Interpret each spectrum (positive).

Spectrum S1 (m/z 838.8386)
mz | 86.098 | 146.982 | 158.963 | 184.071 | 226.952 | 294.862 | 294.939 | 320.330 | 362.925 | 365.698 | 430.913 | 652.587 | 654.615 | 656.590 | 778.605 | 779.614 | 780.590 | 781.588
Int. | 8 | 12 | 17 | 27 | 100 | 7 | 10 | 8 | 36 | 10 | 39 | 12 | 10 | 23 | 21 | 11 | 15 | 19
Reads as salt cluster ion (C12H8O20F6Na11+). This scan alone may not settle the call. Estimated probability 0.88. It comes off at 6.9 min.

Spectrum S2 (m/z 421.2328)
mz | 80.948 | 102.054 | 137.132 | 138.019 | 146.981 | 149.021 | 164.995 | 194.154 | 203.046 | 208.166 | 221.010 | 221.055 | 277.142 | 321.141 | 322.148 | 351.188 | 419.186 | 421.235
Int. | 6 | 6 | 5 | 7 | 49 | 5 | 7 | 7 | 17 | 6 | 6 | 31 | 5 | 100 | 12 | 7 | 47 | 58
The ion is C18H39NaO7P+. This scan alone may not settle the call. It comes off at 6.5 min.

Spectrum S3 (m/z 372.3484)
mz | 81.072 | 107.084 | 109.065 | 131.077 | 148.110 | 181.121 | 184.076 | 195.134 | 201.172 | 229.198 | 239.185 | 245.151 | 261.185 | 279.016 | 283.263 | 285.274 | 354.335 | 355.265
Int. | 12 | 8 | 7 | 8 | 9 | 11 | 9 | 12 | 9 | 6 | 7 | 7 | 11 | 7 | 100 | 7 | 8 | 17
Best ion formula, uncertain: C22H46NO3+. Estimated probability 0.80. It comes off at 6.2 min.
Peaks: 109.065 = C7H9O+; 283.263 = C18H35O2+ loss of C4H11NO; 354.335 = C22H44NO2+ loss of H2O

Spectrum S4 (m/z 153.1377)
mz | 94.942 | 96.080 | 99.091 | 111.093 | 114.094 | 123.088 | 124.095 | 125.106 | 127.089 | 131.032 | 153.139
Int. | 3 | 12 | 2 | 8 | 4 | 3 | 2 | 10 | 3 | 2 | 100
Best ion formula, uncertain: C9H17N2+. This scan alone may not settle the call. It comes off at 6.7 min.

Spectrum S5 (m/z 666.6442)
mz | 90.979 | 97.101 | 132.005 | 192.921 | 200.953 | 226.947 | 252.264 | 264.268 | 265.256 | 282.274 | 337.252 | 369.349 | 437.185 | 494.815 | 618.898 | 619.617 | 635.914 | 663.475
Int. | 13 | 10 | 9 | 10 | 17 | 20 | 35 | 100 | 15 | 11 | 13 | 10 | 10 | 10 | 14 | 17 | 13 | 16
Tentatively the lipid Cer 42:1;O3 (C42H83NO4, [M+H]+). Much of the strong signal is not assigned to this ion. It comes off at 6.8 min.

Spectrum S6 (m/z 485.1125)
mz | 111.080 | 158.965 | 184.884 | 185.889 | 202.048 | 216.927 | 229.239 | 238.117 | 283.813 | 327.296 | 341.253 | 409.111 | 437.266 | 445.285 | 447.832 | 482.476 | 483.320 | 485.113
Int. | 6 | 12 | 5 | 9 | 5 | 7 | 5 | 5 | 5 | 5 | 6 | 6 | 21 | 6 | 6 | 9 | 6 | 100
The ion is C23H21F3N2NaO3S+. Another ion of the same compound would help confirm this. It comes off at 6.8 min.

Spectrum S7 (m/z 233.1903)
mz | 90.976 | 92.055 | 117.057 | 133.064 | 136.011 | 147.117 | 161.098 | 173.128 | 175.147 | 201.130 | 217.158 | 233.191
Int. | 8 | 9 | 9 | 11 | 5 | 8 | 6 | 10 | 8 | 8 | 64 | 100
Best ion formula, uncertain: C16H25O+. Estimated probability 0.80. It comes off at 6.6 min.
Candidates for C16H24O [M+H]+, with the chance of each: 5-tert-butyl-1-ethyl-2-methoxy-3-prop-1-en-2-ylbenzene, C=C(C)c1cc(C(C)(C)C)cc(CC)c1OC, p=0.10; CC(=O)C=CC1CC2CC(C(C)C)C1C=C2C, p=0.04; something else, p=0.86
Peaks: 147.117 = C11H15+ loss of C5H10O; 217.158 = C15H21O+ loss of CH4; 233.191 = precursor

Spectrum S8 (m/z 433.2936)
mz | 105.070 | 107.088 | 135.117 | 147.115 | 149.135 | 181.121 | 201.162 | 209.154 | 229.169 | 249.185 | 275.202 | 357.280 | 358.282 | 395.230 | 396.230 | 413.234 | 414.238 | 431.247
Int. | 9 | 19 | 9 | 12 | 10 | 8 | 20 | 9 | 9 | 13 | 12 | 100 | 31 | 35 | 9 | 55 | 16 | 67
The ion is C24H42NaO5+. Another ion of the same compound would help confirm this. It comes off at 6.0 min.

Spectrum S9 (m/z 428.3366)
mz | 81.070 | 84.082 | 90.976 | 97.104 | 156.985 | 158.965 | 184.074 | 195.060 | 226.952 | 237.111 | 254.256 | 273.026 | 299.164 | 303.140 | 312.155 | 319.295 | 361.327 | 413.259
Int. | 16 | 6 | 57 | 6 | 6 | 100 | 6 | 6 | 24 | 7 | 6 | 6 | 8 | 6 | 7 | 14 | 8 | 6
By mass alone: 84.082 C5H10N+, 81.070 C6H9+. Formula: undetermined. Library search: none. It comes off at 6.8 min.

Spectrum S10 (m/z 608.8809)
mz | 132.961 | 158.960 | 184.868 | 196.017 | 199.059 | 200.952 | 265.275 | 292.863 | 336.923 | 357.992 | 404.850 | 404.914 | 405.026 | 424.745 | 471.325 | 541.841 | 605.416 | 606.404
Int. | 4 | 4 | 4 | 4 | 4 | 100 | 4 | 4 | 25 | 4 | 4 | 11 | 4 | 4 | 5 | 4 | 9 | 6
Likely inorganic or metal-containing ion. This scan alone may not settle the call. Estimated probability 0.74. It comes off at 6.8 min.

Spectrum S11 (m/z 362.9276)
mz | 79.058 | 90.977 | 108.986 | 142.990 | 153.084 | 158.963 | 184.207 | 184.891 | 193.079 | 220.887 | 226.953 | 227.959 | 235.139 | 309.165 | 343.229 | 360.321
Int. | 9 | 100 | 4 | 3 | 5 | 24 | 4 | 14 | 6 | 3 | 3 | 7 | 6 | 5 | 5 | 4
Likely inorganic or metal-containing ion. Estimated probability 0.80. It comes off at 6.8 min.

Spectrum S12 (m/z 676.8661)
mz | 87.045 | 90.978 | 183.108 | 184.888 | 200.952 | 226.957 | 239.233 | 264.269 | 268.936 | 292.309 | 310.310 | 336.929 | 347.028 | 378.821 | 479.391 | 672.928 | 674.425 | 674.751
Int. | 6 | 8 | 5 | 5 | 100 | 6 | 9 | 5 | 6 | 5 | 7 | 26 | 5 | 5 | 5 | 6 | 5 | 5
Likely inorganic or metal-containing ion. This scan alone may not settle the call. Estimated probability 0.78. It comes off at 6.9 min.

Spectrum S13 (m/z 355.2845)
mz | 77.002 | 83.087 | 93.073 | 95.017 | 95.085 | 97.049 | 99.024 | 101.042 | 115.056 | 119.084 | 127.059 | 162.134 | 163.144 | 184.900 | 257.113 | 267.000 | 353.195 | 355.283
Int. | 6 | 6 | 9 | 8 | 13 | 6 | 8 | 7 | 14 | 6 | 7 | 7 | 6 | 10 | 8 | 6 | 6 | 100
Best ion formula, uncertain: C21H39O4+. It comes off at 6.7 min.

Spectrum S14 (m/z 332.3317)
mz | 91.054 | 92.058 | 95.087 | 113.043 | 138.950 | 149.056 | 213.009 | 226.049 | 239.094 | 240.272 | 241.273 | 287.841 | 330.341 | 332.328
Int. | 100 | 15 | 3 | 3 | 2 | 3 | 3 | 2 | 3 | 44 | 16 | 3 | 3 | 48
Likely Benzyl-dimethyl-tetradecylammonium, CCCCCCCCCCCCCC[N+](C)(C)Cc1ccccc1 or a close isomer (C23H42N, [M]+). This scan alone may not settle the call. Estimated probability 0.83. It comes off at 6.2 min.
Candidates for C23H42N [M]+, with the chance of each: Benzyl-dimethyl-tetradecylammonium, CCCCCCCCCCCCCC[N+](C)(C)Cc1ccccc1, p=0.35; benzyl-dodecyl-methyl-propylazanium, CCCCCCCCCCCC[N+](C)(CCC)Cc1ccccc1, p=0.03; something else, p=0.62
Peaks: 91.054 = C7H7+; 332.328 = precursor

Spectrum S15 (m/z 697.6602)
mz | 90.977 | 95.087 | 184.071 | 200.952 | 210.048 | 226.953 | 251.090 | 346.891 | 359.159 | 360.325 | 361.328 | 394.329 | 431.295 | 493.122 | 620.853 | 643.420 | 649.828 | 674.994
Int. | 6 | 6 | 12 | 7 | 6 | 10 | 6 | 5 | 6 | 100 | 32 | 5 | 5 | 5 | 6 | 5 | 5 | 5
The ion is C44H86N2NaO2+. This scan alone may not settle the call. Estimated probability 0.96. It comes off at 6.4 min.
Peaks: 95.087 = C7H11+

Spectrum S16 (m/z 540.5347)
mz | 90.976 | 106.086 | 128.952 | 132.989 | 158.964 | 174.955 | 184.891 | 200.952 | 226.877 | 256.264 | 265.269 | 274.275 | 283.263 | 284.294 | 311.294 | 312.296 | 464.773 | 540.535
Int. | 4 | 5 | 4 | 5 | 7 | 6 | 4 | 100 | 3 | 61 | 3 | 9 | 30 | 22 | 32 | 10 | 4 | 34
Best ion formula, uncertain: C34H70NO3+. This scan alone may not settle the call. Estimated probability 0.86. It comes off at 6.9 min.
Peaks: 106.086 = C4H12NO2+; 256.264 = C16H34NO+; 274.275 = C16H36NO2+; 283.263 = C18H35O2+; 284.294 = C18H38NO+; 311.294 = C20H39O2+; 540.535 = precursor

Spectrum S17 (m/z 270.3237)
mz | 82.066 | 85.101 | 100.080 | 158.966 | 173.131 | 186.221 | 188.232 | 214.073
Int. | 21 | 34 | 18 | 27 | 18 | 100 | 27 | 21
Formula: undetermined. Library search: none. It comes off at 6.3 min.

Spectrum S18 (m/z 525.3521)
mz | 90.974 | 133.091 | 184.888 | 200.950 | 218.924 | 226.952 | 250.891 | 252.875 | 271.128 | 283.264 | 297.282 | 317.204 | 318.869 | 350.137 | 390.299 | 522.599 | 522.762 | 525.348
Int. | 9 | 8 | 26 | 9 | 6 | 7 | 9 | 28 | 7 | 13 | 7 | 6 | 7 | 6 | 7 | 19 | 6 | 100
Formula: undetermined. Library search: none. It comes off at 6.9 min.

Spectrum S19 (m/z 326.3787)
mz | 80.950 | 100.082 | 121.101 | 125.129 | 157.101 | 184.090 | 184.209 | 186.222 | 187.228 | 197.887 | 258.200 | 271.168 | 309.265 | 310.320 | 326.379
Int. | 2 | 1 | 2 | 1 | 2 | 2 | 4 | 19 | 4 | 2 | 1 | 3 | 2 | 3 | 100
[M]+ of C22H48N; a weak lead is Didecyl-dimethylammonium, CCCCCCCCCC[N+](C)(C)CCCCCCCCCC or something close to it. It comes off at 6.3 min.

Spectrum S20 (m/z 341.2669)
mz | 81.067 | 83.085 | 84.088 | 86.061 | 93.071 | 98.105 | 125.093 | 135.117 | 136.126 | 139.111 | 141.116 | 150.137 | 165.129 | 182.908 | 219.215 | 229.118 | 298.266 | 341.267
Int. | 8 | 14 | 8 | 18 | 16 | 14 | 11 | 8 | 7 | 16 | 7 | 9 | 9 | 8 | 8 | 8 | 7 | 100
Best ion formula, uncertain: C20H37O4+. This scan alone may not settle the call. It comes off at 6.7 min.

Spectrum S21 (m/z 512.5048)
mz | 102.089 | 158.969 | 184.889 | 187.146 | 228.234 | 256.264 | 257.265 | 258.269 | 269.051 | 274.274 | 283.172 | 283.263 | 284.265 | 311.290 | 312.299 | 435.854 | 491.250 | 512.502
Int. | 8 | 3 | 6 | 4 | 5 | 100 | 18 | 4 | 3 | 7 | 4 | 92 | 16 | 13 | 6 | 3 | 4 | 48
The ion is C32H66NO3+. This scan alone may not settle the call. Estimated probability 0.96. It comes off at 6.7 min.
Peaks: 228.234 = C14H30NO+; 256.264 = C16H34NO+; 274.274 = C16H36NO2+; 283.263 = C18H35O2+; 512.502 = precursor

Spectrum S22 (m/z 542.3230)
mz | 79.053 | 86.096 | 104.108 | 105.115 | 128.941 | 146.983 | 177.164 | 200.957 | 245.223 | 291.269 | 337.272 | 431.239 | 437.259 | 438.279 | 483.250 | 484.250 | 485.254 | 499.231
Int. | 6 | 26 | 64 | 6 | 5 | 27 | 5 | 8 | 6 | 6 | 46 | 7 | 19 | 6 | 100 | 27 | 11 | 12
Likely formula C26H50NO7P ([M+Na]+, ion C26H50NNaO7P+). Estimated probability 0.93. It comes off at 6.0 min.
Peaks: 79.053 = C6H7+; 86.096 = C5H12N+; 104.108 = C5H14NO+; 146.983 = C2H5NaO4P+; 177.164 = C13H21+; 200.957 = C4H3NaO6P+; 291.269 = C20H35O+; 337.272 = C19H38NaO3+; 483.250 = C23H41NaO7P+ loss of C3H9N

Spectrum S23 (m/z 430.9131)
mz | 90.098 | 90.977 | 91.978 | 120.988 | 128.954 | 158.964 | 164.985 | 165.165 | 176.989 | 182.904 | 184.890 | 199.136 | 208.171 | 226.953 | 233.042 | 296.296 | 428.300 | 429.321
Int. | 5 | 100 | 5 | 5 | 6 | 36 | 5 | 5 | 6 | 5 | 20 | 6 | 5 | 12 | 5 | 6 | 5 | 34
Likely inorganic or metal-containing ion. Estimated probability 0.80. It comes off at 6.8 min.

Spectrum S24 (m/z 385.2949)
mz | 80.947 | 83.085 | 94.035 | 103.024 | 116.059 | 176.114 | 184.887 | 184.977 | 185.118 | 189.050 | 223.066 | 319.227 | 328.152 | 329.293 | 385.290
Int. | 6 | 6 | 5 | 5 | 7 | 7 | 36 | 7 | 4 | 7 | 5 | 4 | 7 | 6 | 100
Likely siloxane background ion. This scan alone may not settle the call. Estimated probability 0.83. It comes off at 6.7 min.

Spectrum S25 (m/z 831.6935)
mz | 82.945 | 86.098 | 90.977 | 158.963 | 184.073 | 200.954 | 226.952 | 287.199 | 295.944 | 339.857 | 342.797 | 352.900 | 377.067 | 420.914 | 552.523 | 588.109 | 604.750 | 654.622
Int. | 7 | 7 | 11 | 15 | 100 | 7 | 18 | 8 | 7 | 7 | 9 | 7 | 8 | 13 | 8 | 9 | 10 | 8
Best ion formula, uncertain: C47H96N2O7P+. It comes off at 6.3 min.
Peaks: 184.073 = C5H15NO4P+; 654.622 = C44H80NO2+ loss of C3H16NO5P

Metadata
Species: Prevotella histicola
MS platform: maXis
Sample: medium: fecal culture medium with bile salts; material: bacterial culture; strain: Prevotella histicola F0411; extract: methanol; method: polar C18 reverse phase, positive ESI, maXis Q-ToF; time: 72 h anaerobic incubation
Dataset: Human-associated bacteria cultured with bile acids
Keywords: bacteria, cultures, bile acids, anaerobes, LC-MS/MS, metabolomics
